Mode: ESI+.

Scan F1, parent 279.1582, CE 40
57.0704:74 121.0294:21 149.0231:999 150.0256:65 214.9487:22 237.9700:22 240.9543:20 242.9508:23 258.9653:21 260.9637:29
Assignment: [M+H]+ of C16H22O4; a weak lead is Dibutyl phthalate, CCCCOC(=O)c1ccccc1C(=O)OCCCC or something close to it. A better scan would help confirm this. RT = 5.4 min.
Fragment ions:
- m/z 57.0704 C4H9+
- m/z 149.0231 C8H5O3+
Possible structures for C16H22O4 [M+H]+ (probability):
- Dibutyl phthalate, CCCCOC(=O)c1ccccc1C(=O)OCCCC, p=64%
- Diisobutyl phthalate, CC(C)COC(=O)c1ccccc1C(=O)OCC(C)C, p=8%
- not listed, p=28%

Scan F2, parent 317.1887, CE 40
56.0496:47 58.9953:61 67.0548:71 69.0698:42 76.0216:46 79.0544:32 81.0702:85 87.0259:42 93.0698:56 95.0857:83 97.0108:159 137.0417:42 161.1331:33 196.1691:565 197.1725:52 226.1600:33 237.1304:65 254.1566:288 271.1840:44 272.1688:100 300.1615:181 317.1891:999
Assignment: Ion formula probably C15H29N2O3S+. RT = 5.5 min.
Fragment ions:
- m/z 56.0496 C3H6N+
- m/z 58.9953 C2H3S+
- m/z 67.0548 C5H7+
- m/z 69.0698 C5H9+
- m/z 76.0216 C2H6NS+
- m/z 79.0544 C6H7+
- m/z 81.0702 C6H9+
- m/z 87.0259 C4H7S+
- m/z 93.0698 C7H9+
- m/z 95.0857 C7H11+
- m/z 97.0108 C5H5S+
- m/z 137.0417 C8H9S+
- m/z 161.1331 C12H17+
- m/z 196.1691 C12H22NO+
- m/z 237.1304 C14H21OS+
- m/z 254.1566 C14H24NOS+
- m/z 271.1840 C14H27N2OS+
- m/z 272.1688 C14H26NO2S+
- m/z 317.1891 C15H29N2O3S+ precursor

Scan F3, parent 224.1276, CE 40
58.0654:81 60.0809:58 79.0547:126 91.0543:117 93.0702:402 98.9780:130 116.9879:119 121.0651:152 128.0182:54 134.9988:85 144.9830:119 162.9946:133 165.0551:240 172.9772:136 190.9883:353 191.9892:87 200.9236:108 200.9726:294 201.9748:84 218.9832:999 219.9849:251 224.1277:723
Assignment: Ion formula probably C12H18NO3+. Some main peaks are unassigned, so the spectrum may be mixed. The spectrum may be mixed. RT = 5.6 min

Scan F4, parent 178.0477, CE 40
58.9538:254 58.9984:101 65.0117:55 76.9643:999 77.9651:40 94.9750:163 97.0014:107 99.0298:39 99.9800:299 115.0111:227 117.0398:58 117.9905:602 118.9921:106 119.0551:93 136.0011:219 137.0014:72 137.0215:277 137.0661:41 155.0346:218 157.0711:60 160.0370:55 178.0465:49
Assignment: Neutral losses: C3H6 to 136.0011. RT = 5.7 min

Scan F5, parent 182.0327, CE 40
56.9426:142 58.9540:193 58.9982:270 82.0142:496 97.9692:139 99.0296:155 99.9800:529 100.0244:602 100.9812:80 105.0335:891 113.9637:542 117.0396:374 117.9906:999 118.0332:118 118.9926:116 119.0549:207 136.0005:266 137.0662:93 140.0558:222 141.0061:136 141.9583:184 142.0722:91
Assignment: Unknown. RT = 5.8 min

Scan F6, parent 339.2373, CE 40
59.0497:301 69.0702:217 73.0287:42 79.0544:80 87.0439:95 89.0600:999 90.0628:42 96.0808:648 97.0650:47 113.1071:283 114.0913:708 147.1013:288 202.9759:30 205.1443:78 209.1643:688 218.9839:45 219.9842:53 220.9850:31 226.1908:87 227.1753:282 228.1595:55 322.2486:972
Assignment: The ion is C16H35O7+. A better scan would help confirm this. Some main peaks are unassigned, so the spectrum may be mixed. RT = 5.8 min

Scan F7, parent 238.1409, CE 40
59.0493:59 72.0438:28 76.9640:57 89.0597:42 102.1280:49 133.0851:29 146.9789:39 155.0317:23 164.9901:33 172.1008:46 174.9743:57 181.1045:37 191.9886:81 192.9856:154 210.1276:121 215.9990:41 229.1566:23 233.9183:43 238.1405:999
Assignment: The ion is C11H21NNaO3+. This ion alone may not settle the call. RT = 5.9 min

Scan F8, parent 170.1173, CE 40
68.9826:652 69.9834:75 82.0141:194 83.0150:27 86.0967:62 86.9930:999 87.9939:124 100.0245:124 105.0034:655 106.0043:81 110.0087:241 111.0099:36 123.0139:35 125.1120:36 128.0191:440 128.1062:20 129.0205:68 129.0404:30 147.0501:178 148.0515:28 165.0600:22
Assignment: The ion is C9H16NO2+. Possibly formed in the source. Some main peaks are unassigned, so the spectrum may be mixed. The spectrum may be mixed. RT = 5.9 min

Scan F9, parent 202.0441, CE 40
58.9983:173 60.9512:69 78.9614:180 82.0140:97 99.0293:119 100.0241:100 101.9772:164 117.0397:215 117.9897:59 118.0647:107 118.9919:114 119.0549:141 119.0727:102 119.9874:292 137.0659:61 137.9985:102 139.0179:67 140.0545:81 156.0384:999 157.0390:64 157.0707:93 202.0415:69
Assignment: The ion is C9H11ClNO2+. What was isolated is the M+2 isotope of that ion. The spectrum may be mixed. RT = 5.9 min

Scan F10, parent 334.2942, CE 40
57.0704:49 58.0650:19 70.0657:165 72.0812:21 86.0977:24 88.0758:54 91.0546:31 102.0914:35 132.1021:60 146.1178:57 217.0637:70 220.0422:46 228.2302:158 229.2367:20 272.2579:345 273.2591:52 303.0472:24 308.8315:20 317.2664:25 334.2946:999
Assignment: [M+H]+ of C18H39NO4; a weak lead is 2-[2-[decyl-[2-(2-hydroxyethoxy)ethyl]amino]ethoxy]ethanol, CCCCCCCCCCN(CCOCCO)CCOCCO or something close to it. RT = 5.9 min.
Fragment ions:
- m/z 57.0704 C4H9+
- m/z 58.0650 C3H8N+
- m/z 70.0657 C4H8N+
- m/z 72.0812 C4H10N+
- m/z 88.0758 C4H10NO+
- m/z 91.0546 C7H7+
- m/z 102.0914 C5H12NO+
- m/z 132.1021 C6H14NO2+
- m/z 146.1178 C7H16NO2+
- m/z 272.2579 C16H34NO2+
- m/z 334.2946 C18H40NO4+ precursor
Possible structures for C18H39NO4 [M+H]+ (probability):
- 2-[2-[decyl-[2-(2-hydroxyethoxy)ethyl]amino]ethoxy]ethanol, CCCCCCCCCCN(CCOCCO)CCOCCO, p=61%
- not listed, p=39%

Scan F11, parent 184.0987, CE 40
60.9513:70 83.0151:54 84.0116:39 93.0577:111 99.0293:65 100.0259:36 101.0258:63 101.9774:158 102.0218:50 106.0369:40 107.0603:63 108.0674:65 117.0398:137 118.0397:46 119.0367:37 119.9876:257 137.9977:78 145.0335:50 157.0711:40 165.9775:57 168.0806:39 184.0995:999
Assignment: By mass alone: 107.0603 C6H7N2+. The spectrum may be mixed. RT = 5.9 min

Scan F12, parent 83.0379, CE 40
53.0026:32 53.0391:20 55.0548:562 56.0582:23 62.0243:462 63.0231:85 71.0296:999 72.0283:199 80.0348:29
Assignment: Unknown. The spectrum may be mixed. RT = 6.0 min

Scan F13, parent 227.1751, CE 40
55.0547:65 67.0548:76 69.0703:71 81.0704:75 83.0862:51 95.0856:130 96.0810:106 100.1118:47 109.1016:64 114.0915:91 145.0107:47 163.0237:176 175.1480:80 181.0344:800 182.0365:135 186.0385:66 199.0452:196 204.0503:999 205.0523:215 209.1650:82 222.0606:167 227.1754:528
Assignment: The ion is C12H23N2O2+. A better scan would help confirm this. Some main peaks are unassigned, so the spectrum may be mixed. The spectrum may be mixed. RT = 6.0 min

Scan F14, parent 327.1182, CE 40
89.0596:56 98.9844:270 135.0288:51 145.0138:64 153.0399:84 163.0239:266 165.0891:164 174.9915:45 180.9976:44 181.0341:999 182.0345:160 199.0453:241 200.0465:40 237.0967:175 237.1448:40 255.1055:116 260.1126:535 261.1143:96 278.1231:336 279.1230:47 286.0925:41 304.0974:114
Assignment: By mass alone: 145.0138 C5H5O5+, 89.0596 C4H9O2+. RT = 6.0 min

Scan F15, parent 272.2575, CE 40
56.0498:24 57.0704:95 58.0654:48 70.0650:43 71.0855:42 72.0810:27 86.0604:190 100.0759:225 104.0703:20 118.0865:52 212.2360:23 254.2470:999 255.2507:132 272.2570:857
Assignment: Neutral losses: H2O to 254.2470. By mass alone: 118.0865 C5H12NO2+, 100.0759 C5H10NO+, 86.0604 C4H8NO+, 57.0704 C4H9+. RT = 6.0 min

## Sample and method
Source: Homo sapiens
Mass spectrometer: Thermo Q Exactive HF-X Orbitrap
Sample: strain: SNU-668 Erastin-resistant; material: gastric cancer cells; genotype: non-targeting control shRNA; method: positive ion mode; chromatography: Reversed phase; ACQUITY UPLC HSS T3 (100 x 2.1 mm, 1.8 µm); treatment: Control
Project: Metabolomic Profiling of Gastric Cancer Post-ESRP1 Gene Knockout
